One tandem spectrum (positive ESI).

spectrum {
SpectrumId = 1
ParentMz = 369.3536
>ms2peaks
95.088 6.8
105.068 8.7 C8H9+
107.084 5.9 C8H11+
109.100 21.5 C8H13+
119.084 11.9 C9H11+
123.117 16.6 C9H15+
133.101 6.7 C10H13+
135.117 27.9 C10H15+
145.103 6.3 C11H13+
147.116 30.7 C11H15+
149.133 12.7 C11H17+
161.133 18.2 C12H17+
162.142 7.5
175.145 11.4
201.169 5.8
203.177 14.7
204.181 6.8
205.198 7.0
215.180 5.4 C16H23+ loss of C11H22
216.181 5.7
217.194 5.9 C16H25+ loss of C11H20
229.191 10.1
243.210 6.8 C18H27+ loss of C9H18
245.224 7.7 C18H29+ loss of C9H16
257.217 6.1
259.243 6.2 C19H31+ loss of C8H14
287.265 9.5
369.350 100.0 C27H45+ precursor
}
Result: Ion formula probably C27H45+. Likely class: Steroids and steroid derivatives. tR 809 s.
Candidates, with the chance of each: Cholesterol, CC(C)CCCC(C)C1CCC2C3CC=C4CC(O)CCC4(C)C3CCC12C as [M+H-H2O]+: 0.10 | CC(C)CCCC(C)C1CCC2C3C=CC4=CCCCC4(C)C3CCC12C as [M+H]+: 0.06 | Cholesta-3,5-diene, CC(C)CCCC(C)C1CCC2C3CC=C4C=CCCC4(C)C3CCC12C as [M+H]+: 0.05 | Allocholesterol, CC(C)CCCC(C)C1CCC2C3CCC4=CC(O)CCC4(C)C3CCC12C as [M+H-H2O]+: 0.03 | other: 0.76

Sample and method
Organism: Cyanobacteria
MS platform: maXis
Preparation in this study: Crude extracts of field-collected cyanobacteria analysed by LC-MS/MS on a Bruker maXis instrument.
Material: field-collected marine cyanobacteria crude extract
Method: maXis LC-MS/MS
Title: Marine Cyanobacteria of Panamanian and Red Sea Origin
